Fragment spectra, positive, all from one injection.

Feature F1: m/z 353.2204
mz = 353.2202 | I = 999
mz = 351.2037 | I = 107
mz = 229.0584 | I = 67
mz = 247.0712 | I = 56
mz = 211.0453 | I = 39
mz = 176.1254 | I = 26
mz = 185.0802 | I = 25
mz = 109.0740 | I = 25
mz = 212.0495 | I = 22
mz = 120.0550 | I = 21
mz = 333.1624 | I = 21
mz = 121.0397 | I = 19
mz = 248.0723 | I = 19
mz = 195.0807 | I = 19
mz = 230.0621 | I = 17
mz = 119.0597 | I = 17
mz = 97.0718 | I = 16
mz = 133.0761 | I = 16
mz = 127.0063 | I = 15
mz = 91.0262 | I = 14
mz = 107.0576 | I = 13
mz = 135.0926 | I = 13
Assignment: Best ion formula, uncertain: C20H30N2NaO2+. This scan alone may not settle the call. Observed at 3.9 min.

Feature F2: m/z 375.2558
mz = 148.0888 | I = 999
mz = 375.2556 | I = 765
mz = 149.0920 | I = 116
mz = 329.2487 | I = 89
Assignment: Ranked ion formulas (unconfirmed): C23H35O4+ 0.24. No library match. Observed at 3.6 min.

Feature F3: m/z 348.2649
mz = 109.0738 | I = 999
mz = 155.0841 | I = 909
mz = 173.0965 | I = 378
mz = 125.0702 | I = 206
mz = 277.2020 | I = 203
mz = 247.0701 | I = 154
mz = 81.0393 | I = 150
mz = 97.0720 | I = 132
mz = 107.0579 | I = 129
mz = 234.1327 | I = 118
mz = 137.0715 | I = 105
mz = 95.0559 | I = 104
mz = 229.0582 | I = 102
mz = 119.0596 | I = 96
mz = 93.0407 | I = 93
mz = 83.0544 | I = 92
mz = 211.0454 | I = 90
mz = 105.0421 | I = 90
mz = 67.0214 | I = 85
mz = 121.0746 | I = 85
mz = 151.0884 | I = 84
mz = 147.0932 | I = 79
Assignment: By mass alone: 119.0596 C7H7N2+. No formula scored well. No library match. Observed at 3.9 min.

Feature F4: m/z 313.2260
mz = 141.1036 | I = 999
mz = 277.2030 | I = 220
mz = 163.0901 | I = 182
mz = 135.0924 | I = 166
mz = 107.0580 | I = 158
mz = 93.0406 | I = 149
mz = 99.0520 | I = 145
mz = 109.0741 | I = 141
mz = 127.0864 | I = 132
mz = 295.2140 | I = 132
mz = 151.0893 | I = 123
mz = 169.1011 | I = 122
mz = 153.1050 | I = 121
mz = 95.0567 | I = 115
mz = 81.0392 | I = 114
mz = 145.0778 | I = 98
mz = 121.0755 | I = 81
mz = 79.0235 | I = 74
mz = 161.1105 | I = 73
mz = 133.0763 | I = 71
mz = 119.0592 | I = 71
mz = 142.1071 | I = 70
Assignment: Mass differences fit H2O to 295.2140, 2 H2O to 277.2030. By mass alone: 169.1011 C13H13+, 133.0763 C8H9N2+, 121.0755 C7H9N2+. No formula scored well. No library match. Observed at 4.1 min.

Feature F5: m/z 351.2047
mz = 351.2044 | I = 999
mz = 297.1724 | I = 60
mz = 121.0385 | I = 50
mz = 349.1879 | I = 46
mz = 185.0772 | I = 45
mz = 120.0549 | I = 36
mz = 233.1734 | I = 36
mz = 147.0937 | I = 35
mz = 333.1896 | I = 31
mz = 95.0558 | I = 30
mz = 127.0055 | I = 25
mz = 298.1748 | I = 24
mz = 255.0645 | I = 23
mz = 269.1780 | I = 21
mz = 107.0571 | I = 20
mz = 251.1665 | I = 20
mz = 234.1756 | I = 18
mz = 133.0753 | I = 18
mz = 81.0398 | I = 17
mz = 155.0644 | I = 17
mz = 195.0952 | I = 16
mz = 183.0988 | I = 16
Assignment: Mass differences fit 3 H2O to 297.1724. By mass alone: 133.0753 C8H9N2+, 120.0549 C6H6N3+. No formula scored well. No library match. Observed at 3.9 min.

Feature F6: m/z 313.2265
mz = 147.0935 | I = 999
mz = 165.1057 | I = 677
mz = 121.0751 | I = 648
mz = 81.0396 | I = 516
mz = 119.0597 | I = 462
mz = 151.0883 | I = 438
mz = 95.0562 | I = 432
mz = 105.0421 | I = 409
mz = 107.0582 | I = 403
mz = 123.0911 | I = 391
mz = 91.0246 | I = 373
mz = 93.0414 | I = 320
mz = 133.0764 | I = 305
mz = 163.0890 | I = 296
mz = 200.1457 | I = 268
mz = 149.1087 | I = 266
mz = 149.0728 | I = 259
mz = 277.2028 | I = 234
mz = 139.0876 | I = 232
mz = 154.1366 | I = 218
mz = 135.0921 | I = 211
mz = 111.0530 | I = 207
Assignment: By mass alone: 135.0921 C8H11N2+, 133.0764 C8H9N2+, 123.0911 C7H11N2+, 119.0597 C7H7N2+. No formula scored well. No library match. Observed at 4.0 min.

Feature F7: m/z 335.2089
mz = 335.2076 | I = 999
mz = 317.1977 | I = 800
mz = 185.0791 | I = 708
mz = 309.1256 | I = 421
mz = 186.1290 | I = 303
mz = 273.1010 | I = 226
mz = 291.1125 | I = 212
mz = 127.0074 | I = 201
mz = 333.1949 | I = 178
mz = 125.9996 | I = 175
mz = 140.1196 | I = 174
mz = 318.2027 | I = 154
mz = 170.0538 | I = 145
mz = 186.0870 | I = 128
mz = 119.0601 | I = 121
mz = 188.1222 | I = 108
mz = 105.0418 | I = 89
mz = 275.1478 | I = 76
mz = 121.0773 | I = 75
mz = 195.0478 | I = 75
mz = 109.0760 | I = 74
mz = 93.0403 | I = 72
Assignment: Mass differences fit H2O to 317.1977. By mass alone: 119.0601 C7H7N2+, 109.0760 C6H9N2+. No formula scored well. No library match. Observed at 4.2 min.

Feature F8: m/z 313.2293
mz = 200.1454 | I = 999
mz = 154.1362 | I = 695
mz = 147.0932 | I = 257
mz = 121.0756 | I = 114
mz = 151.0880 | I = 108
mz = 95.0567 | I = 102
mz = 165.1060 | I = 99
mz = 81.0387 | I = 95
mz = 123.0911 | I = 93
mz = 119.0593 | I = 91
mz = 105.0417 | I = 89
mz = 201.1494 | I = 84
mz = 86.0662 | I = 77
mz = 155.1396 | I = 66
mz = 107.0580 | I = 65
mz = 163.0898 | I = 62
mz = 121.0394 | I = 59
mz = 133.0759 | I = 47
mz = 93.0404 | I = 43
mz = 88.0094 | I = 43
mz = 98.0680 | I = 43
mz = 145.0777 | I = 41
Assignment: By mass alone: 123.0911 C7H11N2+. No formula scored well. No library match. Observed at 3.9 min.

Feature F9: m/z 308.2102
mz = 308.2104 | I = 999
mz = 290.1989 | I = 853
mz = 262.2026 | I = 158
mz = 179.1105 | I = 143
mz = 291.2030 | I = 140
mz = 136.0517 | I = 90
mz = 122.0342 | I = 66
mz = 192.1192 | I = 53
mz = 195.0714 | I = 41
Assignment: Mass differences fit H2O to 290.1989. Ranked ion formulas (unconfirmed): C13H31N3O3P+ 0.13. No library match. Observed at 3.5 min.

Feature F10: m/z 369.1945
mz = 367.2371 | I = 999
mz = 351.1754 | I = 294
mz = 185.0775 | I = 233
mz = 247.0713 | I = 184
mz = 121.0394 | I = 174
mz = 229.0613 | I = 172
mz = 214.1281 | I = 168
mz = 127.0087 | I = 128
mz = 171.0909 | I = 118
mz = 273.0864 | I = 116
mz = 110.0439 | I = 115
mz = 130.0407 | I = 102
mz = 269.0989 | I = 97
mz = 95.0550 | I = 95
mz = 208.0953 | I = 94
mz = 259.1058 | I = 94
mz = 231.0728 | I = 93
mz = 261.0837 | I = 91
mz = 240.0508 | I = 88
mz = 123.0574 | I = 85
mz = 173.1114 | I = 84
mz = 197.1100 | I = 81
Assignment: By mass alone: 171.0909 C11H11N2+. No formula scored well. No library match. Observed at 4.1 min.

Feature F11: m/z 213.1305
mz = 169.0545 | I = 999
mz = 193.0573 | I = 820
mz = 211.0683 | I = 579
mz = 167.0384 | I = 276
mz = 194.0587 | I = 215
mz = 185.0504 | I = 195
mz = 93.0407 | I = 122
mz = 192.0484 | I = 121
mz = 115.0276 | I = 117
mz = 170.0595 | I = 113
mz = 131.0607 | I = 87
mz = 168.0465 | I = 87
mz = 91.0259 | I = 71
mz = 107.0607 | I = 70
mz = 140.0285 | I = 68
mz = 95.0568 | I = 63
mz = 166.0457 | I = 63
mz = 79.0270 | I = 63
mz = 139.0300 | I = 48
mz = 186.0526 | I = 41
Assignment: No formula scored well. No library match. Observed at 4.0 min.

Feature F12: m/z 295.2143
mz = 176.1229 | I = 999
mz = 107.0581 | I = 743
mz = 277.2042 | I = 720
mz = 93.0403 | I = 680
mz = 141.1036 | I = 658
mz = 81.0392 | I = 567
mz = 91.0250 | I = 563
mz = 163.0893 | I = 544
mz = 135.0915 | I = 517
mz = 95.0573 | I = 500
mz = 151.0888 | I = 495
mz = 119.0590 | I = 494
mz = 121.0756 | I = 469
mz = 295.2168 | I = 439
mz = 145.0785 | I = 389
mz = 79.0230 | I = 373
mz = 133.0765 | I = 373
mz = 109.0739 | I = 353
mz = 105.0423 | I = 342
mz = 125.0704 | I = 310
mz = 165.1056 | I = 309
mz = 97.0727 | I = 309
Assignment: Mass differences fit H2O to 277.2042. By mass alone: 135.0915 C8H11N2+, 121.0756 C7H9N2+. No formula scored well. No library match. Observed at 4.1 min.

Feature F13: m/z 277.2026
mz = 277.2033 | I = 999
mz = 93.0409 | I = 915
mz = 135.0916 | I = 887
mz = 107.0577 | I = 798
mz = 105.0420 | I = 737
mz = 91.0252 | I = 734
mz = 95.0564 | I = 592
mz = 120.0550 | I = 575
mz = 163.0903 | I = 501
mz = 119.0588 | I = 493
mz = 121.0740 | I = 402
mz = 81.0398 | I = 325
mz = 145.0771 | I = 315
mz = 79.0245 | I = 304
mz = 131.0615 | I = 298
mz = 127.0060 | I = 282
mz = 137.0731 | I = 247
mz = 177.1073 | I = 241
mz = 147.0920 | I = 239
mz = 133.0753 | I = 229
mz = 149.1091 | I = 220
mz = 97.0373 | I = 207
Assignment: By mass alone: 147.0920 C9H11N2+, 135.0916 C8H11N2+, 133.0753 C8H9N2+, 120.0550 C6H6N3+. No formula scored well. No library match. Observed at 4.1 min.

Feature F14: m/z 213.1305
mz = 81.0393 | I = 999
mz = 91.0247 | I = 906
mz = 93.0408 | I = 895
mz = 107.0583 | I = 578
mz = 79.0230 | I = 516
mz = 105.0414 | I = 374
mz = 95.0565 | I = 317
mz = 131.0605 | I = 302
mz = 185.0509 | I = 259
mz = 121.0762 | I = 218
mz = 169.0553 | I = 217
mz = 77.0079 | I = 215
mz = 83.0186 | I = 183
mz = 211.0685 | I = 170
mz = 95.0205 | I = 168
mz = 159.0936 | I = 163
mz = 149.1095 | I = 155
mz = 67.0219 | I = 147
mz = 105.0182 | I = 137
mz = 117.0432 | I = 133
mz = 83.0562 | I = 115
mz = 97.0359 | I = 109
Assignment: No formula scored well. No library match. Observed at 4.1 min.

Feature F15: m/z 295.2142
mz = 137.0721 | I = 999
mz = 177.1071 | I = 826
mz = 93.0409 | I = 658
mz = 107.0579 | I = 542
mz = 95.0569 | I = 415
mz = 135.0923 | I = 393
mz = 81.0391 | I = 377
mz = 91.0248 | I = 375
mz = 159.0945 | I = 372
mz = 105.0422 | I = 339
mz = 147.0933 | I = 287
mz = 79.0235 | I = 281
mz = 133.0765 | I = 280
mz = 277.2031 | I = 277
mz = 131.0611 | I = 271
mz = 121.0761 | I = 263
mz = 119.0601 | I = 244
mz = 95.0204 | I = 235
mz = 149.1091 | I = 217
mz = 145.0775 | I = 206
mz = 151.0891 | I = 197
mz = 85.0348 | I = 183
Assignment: Mass differences fit H2O to 277.2031. By mass alone: 133.0765 C8H9N2+, 121.0761 C7H9N2+, 119.0601 C7H7N2+. No formula scored well. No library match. Observed at 4.2 min.

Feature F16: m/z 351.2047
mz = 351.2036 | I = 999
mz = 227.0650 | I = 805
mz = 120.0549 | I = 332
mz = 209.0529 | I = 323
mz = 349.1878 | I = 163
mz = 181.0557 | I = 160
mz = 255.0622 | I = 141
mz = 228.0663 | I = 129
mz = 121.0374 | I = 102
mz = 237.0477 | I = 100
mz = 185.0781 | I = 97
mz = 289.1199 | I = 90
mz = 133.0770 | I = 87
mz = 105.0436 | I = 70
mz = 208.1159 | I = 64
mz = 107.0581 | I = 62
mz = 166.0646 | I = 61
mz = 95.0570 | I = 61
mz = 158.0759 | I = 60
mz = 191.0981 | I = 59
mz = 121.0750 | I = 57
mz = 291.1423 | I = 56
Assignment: By mass alone: 120.0549 C6H6N3+. No formula scored well. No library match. Observed at 3.8 min.

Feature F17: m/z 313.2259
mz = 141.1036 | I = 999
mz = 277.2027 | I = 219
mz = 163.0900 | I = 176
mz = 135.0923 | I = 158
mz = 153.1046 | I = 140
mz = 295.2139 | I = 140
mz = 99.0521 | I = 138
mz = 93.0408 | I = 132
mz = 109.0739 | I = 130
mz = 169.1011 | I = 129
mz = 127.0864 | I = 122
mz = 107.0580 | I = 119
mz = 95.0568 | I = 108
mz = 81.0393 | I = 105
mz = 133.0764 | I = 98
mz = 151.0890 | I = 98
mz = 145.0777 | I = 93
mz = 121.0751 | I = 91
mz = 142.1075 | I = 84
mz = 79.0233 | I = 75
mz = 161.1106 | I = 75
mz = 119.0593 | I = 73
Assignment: Mass differences fit H2O to 295.2139. By mass alone: 169.1011 C13H13+, 133.0764 C8H9N2+. No formula scored well. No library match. Observed at 4.1 min.

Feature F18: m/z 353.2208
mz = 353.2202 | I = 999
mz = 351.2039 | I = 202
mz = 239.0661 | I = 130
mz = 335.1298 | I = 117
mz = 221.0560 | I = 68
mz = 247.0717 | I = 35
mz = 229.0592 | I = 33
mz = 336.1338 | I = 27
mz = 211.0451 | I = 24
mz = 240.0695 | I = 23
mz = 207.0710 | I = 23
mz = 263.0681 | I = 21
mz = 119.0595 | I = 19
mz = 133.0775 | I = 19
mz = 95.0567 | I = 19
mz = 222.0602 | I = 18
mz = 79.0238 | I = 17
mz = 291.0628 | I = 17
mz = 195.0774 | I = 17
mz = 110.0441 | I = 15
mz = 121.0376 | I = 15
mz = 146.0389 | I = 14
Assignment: Best ion formula, uncertain: C20H30N2NaO2+. This scan alone may not settle the call. Observed at 4.0 min.

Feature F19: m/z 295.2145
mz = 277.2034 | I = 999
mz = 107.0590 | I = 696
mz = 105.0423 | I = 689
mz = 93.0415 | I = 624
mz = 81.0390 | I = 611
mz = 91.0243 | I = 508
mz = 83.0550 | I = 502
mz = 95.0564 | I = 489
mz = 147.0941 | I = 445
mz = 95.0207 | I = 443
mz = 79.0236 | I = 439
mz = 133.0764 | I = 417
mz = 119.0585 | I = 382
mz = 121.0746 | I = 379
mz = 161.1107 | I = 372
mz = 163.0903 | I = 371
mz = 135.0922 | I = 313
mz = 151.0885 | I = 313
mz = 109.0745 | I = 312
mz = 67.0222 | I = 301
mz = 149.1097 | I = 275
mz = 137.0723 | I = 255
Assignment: Mass differences fit H2O to 277.2034. By mass alone: 133.0764 C8H9N2+. No formula scored well. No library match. Observed at 4.1 min.

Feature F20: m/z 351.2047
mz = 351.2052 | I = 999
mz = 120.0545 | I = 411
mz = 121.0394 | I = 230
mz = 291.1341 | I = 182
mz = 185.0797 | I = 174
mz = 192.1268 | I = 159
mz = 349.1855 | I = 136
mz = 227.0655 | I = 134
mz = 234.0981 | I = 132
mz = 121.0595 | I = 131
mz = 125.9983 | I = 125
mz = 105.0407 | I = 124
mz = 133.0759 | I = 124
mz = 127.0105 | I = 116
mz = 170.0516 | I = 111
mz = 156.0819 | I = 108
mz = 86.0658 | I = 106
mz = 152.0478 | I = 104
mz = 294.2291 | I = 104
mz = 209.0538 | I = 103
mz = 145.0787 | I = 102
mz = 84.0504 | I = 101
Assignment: By mass alone: 133.0759 C8H9N2+. No formula scored well. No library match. Observed at 3.7 min.

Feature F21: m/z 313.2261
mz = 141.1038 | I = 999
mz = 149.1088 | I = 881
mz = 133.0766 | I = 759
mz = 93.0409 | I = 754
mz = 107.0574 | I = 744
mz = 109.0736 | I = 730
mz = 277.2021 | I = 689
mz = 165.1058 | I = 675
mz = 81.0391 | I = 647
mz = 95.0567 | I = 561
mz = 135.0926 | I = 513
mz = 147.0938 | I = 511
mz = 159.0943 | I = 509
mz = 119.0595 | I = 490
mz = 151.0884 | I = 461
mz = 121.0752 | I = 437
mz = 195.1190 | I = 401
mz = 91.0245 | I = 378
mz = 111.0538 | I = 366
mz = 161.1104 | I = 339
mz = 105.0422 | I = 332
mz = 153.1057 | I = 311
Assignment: By mass alone: 121.0752 C7H9N2+. No formula scored well. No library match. Observed at 4.0 min.

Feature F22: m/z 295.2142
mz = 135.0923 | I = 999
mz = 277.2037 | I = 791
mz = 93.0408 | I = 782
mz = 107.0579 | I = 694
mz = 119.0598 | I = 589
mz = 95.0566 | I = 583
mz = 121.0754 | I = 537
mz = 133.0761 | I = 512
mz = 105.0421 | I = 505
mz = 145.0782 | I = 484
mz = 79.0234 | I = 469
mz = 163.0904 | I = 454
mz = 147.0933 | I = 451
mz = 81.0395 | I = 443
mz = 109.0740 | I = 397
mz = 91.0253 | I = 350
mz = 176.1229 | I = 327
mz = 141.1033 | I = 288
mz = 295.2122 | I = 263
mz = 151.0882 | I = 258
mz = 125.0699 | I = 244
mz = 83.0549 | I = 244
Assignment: Mass differences fit H2O to 277.2037. By mass alone: 133.0761 C8H9N2+, 121.0754 C7H9N2+, 119.0598 C7H7N2+. No formula scored well. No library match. Observed at 4.1 min.

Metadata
Organism or sample type: Coprinellus micaceus
MS platform: impact HD
Run details: setting: wild collected, mushroom festival, rural; extract: methanol; material: mushroom fruiting body tissue
Study: Mount Pisgah Mushrooms 2019 Samples
